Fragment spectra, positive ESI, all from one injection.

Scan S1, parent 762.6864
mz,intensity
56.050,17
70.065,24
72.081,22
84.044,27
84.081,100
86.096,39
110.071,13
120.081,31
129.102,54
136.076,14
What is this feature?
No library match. No confident formula. Small ions: 136.076 C8H10NO+, 110.071 C5H8N3+, 86.096 C5H12N+, 84.081 C5H10N+, 84.044 C4H6NO+, 72.081 C4H10N+, 70.065 C4H8N+, 56.050 C3H6N+. Commonly read as 86.096 (leucine or isoleucine immonium), 84.081 (lysine or pipecolate immonium), 84.044 (glutamate or glutamine fragment), though other structures fit. Eluted at 263 s.

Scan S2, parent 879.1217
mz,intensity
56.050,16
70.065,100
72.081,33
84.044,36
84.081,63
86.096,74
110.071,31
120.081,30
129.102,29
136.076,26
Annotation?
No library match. No confident formula. Small ions: 136.076 C8H10NO+, 110.071 C5H8N3+, 86.096 C5H12N+, 84.081 C5H10N+, 84.044 C4H6NO+, 72.081 C4H10N+, 70.065 C4H8N+, 56.050 C3H6N+. Commonly read as 136.076 (tyrosine immonium), 110.071 (histidine immonium), 86.096 (leucine or isoleucine immonium), though other structures fit. Eluted at 301 s.

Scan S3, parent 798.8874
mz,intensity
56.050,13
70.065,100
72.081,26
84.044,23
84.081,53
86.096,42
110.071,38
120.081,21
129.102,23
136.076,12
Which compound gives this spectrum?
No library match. No confident formula. Small ions: 136.076 C8H10NO+, 110.071 C5H8N3+, 86.096 C5H12N+, 84.081 C5H10N+, 84.044 C4H6NO+, 72.081 C4H10N+, 70.065 C4H8N+, 56.050 C3H6N+. Commonly read as 110.071 (histidine immonium), 86.096 (leucine or isoleucine immonium), 84.081 (lysine or pipecolate immonium), though other structures fit. Eluted at 289 s.

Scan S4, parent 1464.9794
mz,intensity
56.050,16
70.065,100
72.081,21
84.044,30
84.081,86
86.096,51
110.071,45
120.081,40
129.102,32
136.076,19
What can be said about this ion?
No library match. No confident formula. Small ions: 136.076 C8H10NO+, 110.071 C5H8N3+, 86.096 C5H12N+, 84.081 C5H10N+, 84.044 C4H6NO+, 72.081 C4H10N+, 70.065 C4H8N+, 56.050 C3H6N+. Commonly read as 136.076 (tyrosine immonium), 110.071 (histidine immonium), 86.096 (leucine or isoleucine immonium), though other structures fit. Eluted at 292 s.

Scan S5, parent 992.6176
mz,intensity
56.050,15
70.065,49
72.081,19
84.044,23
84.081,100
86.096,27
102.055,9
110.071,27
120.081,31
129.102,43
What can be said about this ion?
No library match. No confident formula. Small ions: 110.071 C5H8N3+, 102.055 C4H8NO2+, 86.096 C5H12N+, 84.081 C5H10N+, 84.044 C4H6NO+, 72.081 C4H10N+, 70.065 C4H8N+, 56.050 C3H6N+. Commonly read as 110.071 (histidine immonium), 86.096 (leucine or isoleucine immonium), 84.081 (lysine or pipecolate immonium), though other structures fit. Eluted at 271 s.

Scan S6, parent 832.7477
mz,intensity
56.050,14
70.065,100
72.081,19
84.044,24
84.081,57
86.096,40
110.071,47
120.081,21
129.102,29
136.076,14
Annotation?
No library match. No confident formula. Small ions: 136.076 C8H10NO+, 110.071 C5H8N3+, 86.096 C5H12N+, 84.081 C5H10N+, 84.044 C4H6NO+, 72.081 C4H10N+, 70.065 C4H8N+, 56.050 C3H6N+. Commonly read as 110.071 (histidine immonium), 86.096 (leucine or isoleucine immonium), 84.081 (lysine or pipecolate immonium), though other structures fit. Eluted at 290 s.

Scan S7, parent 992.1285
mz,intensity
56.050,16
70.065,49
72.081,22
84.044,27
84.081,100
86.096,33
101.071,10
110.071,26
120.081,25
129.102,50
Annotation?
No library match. No confident formula. Small ions: 110.071 C5H8N3+, 101.071 C4H9N2O+, 86.096 C5H12N+, 84.081 C5H10N+, 84.044 C4H6NO+, 72.081 C4H10N+, 70.065 C4H8N+, 56.050 C3H6N+. Commonly read as 110.071 (histidine immonium), 86.096 (leucine or isoleucine immonium), 84.081 (lysine or pipecolate immonium), though other structures fit. Eluted at 270 s.

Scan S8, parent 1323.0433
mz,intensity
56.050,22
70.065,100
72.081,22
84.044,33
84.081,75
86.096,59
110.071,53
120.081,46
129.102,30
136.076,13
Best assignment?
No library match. No confident formula. Small ions: 136.076 C8H10NO+, 110.071 C5H8N3+, 86.096 C5H12N+, 84.081 C5H10N+, 84.044 C4H6NO+, 72.081 C4H10N+, 70.065 C4H8N+, 56.050 C3H6N+. Commonly read as 110.071 (histidine immonium), 86.096 (leucine or isoleucine immonium), 84.081 (lysine or pipecolate immonium), though other structures fit. Eluted at 293 s.

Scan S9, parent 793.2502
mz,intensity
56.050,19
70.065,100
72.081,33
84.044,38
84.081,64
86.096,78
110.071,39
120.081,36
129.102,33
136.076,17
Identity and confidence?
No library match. No confident formula. Small ions: 136.076 C8H10NO+, 110.071 C5H8N3+, 86.096 C5H12N+, 84.081 C5H10N+, 84.044 C4H6NO+, 72.081 C4H10N+, 70.065 C4H8N+, 56.050 C3H6N+. Commonly read as 136.076 (tyrosine immonium), 110.071 (histidine immonium), 86.096 (leucine or isoleucine immonium), though other structures fit. Eluted at 298 s.

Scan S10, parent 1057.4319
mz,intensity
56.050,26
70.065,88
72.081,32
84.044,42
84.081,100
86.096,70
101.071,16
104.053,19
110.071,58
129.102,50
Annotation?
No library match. No confident formula. Small ions: 110.071 C5H8N3+, 101.071 C4H9N2O+, 86.096 C5H12N+, 84.081 C5H10N+, 84.044 C4H6NO+, 72.081 C4H10N+, 70.065 C4H8N+, 56.050 C3H6N+. Commonly read as 110.071 (histidine immonium), 86.096 (leucine or isoleucine immonium), 84.081 (lysine or pipecolate immonium), though other structures fit. Eluted at 271 s.

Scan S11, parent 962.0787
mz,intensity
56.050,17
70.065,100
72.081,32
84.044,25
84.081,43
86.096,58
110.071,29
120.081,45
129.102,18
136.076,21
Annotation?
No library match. No confident formula. Small ions: 136.076 C8H10NO+, 110.071 C5H8N3+, 86.096 C5H12N+, 84.081 C5H10N+, 84.044 C4H6NO+, 72.081 C4H10N+, 70.065 C4H8N+, 56.050 C3H6N+. Commonly read as 136.076 (tyrosine immonium), 110.071 (histidine immonium), 86.096 (leucine or isoleucine immonium), though other structures fit. Eluted at 298 s.

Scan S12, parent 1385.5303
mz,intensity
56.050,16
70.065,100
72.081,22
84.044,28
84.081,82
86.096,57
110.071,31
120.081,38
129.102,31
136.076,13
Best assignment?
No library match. No confident formula. Small ions: 136.076 C8H10NO+, 110.071 C5H8N3+, 86.096 C5H12N+, 84.081 C5H10N+, 84.044 C4H6NO+, 72.081 C4H10N+, 70.065 C4H8N+, 56.050 C3H6N+. Commonly read as 110.071 (histidine immonium), 86.096 (leucine or isoleucine immonium), 84.081 (lysine or pipecolate immonium), though other structures fit. Eluted at 292 s.

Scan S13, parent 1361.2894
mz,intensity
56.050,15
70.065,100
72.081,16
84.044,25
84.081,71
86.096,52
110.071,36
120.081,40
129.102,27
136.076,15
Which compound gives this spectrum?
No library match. No confident formula. Small ions: 136.076 C8H10NO+, 110.071 C5H8N3+, 86.096 C5H12N+, 84.081 C5H10N+, 84.044 C4H6NO+, 72.081 C4H10N+, 70.065 C4H8N+, 56.050 C3H6N+. Commonly read as 110.071 (histidine immonium), 86.096 (leucine or isoleucine immonium), 84.081 (lysine or pipecolate immonium), though other structures fit. Eluted at 294 s.

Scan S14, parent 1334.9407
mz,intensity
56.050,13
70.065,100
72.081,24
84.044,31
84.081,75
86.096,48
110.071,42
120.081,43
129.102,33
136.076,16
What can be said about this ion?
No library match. No confident formula. Small ions: 136.076 C8H10NO+, 110.071 C5H8N3+, 86.096 C5H12N+, 84.081 C5H10N+, 84.044 C4H6NO+, 72.081 C4H10N+, 70.065 C4H8N+, 56.050 C3H6N+. Commonly read as 136.076 (tyrosine immonium), 110.071 (histidine immonium), 86.096 (leucine or isoleucine immonium), though other structures fit. Eluted at 291 s.

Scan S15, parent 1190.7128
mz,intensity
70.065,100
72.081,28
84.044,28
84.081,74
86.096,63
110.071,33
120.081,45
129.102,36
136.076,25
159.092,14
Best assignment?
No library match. No confident formula. Small ions: 159.092 C10H11N2+, 136.076 C8H10NO+, 110.071 C5H8N3+, 86.096 C5H12N+, 84.081 C5H10N+, 84.044 C4H6NO+, 72.081 C4H10N+, 70.065 C4H8N+. Commonly read as 136.076 (tyrosine immonium), 110.071 (histidine immonium), 86.096 (leucine or isoleucine immonium), though other structures fit. Eluted at 301 s.

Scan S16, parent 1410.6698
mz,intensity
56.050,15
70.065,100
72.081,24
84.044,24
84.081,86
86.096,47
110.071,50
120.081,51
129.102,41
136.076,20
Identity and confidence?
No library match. No confident formula. Small ions: 136.076 C8H10NO+, 110.071 C5H8N3+, 86.096 C5H12N+, 84.081 C5H10N+, 84.044 C4H6NO+, 72.081 C4H10N+, 70.065 C4H8N+, 56.050 C3H6N+. Commonly read as 136.076 (tyrosine immonium), 110.071 (histidine immonium), 86.096 (leucine or isoleucine immonium), though other structures fit. Eluted at 293 s.

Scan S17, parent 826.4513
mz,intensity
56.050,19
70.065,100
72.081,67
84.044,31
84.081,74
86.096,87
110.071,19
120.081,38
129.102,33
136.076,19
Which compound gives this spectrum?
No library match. No confident formula. Small ions: 136.076 C8H10NO+, 110.071 C5H8N3+, 86.096 C5H12N+, 84.081 C5H10N+, 84.044 C4H6NO+, 72.081 C4H10N+, 70.065 C4H8N+, 56.050 C3H6N+. Commonly read as 136.076 (tyrosine immonium), 110.071 (histidine immonium), 86.096 (leucine or isoleucine immonium), though other structures fit. Eluted at 294 s.

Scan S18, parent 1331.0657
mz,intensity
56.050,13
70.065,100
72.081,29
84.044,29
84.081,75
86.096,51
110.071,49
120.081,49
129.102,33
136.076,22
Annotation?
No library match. No confident formula. Small ions: 136.076 C8H10NO+, 110.071 C5H8N3+, 86.096 C5H12N+, 84.081 C5H10N+, 84.044 C4H6NO+, 72.081 C4H10N+, 70.065 C4H8N+, 56.050 C3H6N+. Commonly read as 136.076 (tyrosine immonium), 110.071 (histidine immonium), 86.096 (leucine or isoleucine immonium), though other structures fit. Eluted at 295 s.

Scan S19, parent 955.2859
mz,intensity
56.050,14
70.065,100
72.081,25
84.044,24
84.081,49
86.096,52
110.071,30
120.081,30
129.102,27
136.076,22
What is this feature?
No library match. No confident formula. Small ions: 136.076 C8H10NO+, 110.071 C5H8N3+, 86.096 C5H12N+, 84.081 C5H10N+, 84.044 C4H6NO+, 72.081 C4H10N+, 70.065 C4H8N+, 56.050 C3H6N+. Commonly read as 136.076 (tyrosine immonium), 110.071 (histidine immonium), 86.096 (leucine or isoleucine immonium), though other structures fit. Eluted at 298 s.

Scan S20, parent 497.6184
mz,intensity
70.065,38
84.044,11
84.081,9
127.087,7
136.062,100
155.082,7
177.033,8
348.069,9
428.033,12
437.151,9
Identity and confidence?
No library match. No confident formula. Small ions: 155.082 C7H11N2O2+, 136.062 C5H6N5+, 127.087 C6H11N2O+, 84.081 C5H10N+, 84.044 C4H6NO+, 70.065 C4H8N+. Commonly read as 136.062 (protonated adenine), 70.065 (proline immonium), though other structures fit. Eluted at 211 s.

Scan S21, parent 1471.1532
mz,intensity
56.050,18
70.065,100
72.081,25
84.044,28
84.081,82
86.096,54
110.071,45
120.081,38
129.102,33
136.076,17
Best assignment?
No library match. No confident formula. Small ions: 136.076 C8H10NO+, 110.071 C5H8N3+, 86.096 C5H12N+, 84.081 C5H10N+, 84.044 C4H6NO+, 72.081 C4H10N+, 70.065 C4H8N+, 56.050 C3H6N+. Commonly read as 136.076 (tyrosine immonium), 110.071 (histidine immonium), 86.096 (leucine or isoleucine immonium), though other structures fit. Eluted at 293 s.

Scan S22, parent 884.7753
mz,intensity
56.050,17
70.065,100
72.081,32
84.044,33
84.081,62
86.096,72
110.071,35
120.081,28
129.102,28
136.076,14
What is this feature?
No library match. No confident formula. Small ions: 136.076 C8H10NO+, 110.071 C5H8N3+, 86.096 C5H12N+, 84.081 C5H10N+, 84.044 C4H6NO+, 72.081 C4H10N+, 70.065 C4H8N+, 56.050 C3H6N+. Commonly read as 110.071 (histidine immonium), 86.096 (leucine or isoleucine immonium), 84.081 (lysine or pipecolate immonium), though other structures fit. Eluted at 294 s.

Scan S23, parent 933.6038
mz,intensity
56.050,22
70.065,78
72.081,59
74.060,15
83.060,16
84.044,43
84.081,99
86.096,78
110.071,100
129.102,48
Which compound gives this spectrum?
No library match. No confident formula. Small ions: 110.071 C5H8N3+, 86.096 C5H12N+, 84.081 C5H10N+, 84.044 C4H6NO+, 83.060 C4H7N2+, 74.060 C3H8NO+, 72.081 C4H10N+, 70.065 C4H8N+, 56.050 C3H6N+. Commonly read as 110.071 (histidine immonium), 86.096 (leucine or isoleucine immonium), 84.081 (lysine or pipecolate immonium), though other structures fit. Eluted at 252 s.

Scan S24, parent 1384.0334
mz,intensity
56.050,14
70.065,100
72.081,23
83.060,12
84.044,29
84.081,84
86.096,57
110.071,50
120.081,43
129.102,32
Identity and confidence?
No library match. No confident formula. Small ions: 110.071 C5H8N3+, 86.096 C5H12N+, 84.081 C5H10N+, 84.044 C4H6NO+, 83.060 C4H7N2+, 72.081 C4H10N+, 70.065 C4H8N+, 56.050 C3H6N+. Commonly read as 110.071 (histidine immonium), 86.096 (leucine or isoleucine immonium), 84.081 (lysine or pipecolate immonium), though other structures fit. Eluted at 292 s.

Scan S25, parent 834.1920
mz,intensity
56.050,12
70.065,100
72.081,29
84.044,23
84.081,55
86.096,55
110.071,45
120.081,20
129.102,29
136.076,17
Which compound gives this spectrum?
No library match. No confident formula. Small ions: 136.076 C8H10NO+, 110.071 C5H8N3+, 86.096 C5H12N+, 84.081 C5H10N+, 84.044 C4H6NO+, 72.081 C4H10N+, 70.065 C4H8N+, 56.050 C3H6N+. Commonly read as 136.076 (tyrosine immonium), 110.071 (histidine immonium), 86.096 (leucine or isoleucine immonium), though other structures fit. Eluted at 291 s.

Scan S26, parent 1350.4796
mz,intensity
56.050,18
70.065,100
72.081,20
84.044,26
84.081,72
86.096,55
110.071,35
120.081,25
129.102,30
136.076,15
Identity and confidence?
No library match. No confident formula. Small ions: 136.076 C8H10NO+, 110.071 C5H8N3+, 86.096 C5H12N+, 84.081 C5H10N+, 84.044 C4H6NO+, 72.081 C4H10N+, 70.065 C4H8N+, 56.050 C3H6N+. Commonly read as 110.071 (histidine immonium), 86.096 (leucine or isoleucine immonium), 84.081 (lysine or pipecolate immonium), though other structures fit. Eluted at 295 s.

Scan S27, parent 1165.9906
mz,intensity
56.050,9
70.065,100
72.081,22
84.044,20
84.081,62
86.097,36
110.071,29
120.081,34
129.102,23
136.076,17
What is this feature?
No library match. No confident formula. Small ions: 136.076 C8H10NO+, 110.071 C5H8N3+, 86.097 C5H12N+, 84.081 C5H10N+, 84.044 C4H6NO+, 72.081 C4H10N+, 70.065 C4H8N+, 56.050 C3H6N+. Commonly read as 136.076 (tyrosine immonium), 110.071 (histidine immonium), 86.097 (leucine or isoleucine immonium), though other structures fit. Eluted at 290 s.

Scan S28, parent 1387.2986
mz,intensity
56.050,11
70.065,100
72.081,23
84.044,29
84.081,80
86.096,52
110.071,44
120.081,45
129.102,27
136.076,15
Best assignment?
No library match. No confident formula. Small ions: 136.076 C8H10NO+, 110.071 C5H8N3+, 86.096 C5H12N+, 84.081 C5H10N+, 84.044 C4H6NO+, 72.081 C4H10N+, 70.065 C4H8N+, 56.050 C3H6N+. Commonly read as 136.076 (tyrosine immonium), 110.071 (histidine immonium), 86.096 (leucine or isoleucine immonium), though other structures fit. Eluted at 290 s.

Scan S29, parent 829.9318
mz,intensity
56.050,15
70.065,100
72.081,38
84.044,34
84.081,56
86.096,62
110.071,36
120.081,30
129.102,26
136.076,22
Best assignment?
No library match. No confident formula. Small ions: 136.076 C8H10NO+, 110.071 C5H8N3+, 86.096 C5H12N+, 84.081 C5H10N+, 84.044 C4H6NO+, 72.081 C4H10N+, 70.065 C4H8N+, 56.050 C3H6N+. Commonly read as 136.076 (tyrosine immonium), 110.071 (histidine immonium), 86.096 (leucine or isoleucine immonium), though other structures fit. Eluted at 287 s.

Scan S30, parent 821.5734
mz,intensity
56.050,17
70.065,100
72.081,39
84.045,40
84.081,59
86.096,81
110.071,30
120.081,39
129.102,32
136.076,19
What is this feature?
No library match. No confident formula. Small ions: 136.076 C8H10NO+, 110.071 C5H8N3+, 86.096 C5H12N+, 84.081 C5H10N+, 84.045 C4H6NO+, 72.081 C4H10N+, 70.065 C4H8N+, 56.050 C3H6N+. Commonly read as 136.076 (tyrosine immonium), 110.071 (histidine immonium), 86.096 (leucine or isoleucine immonium), though other structures fit. Eluted at 293 s.

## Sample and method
Species: Mus musculus
MS platform: Q Exactive
Run details: material: liver; extract: 70% methanol
Study: BAAT knockout mouse metabolome
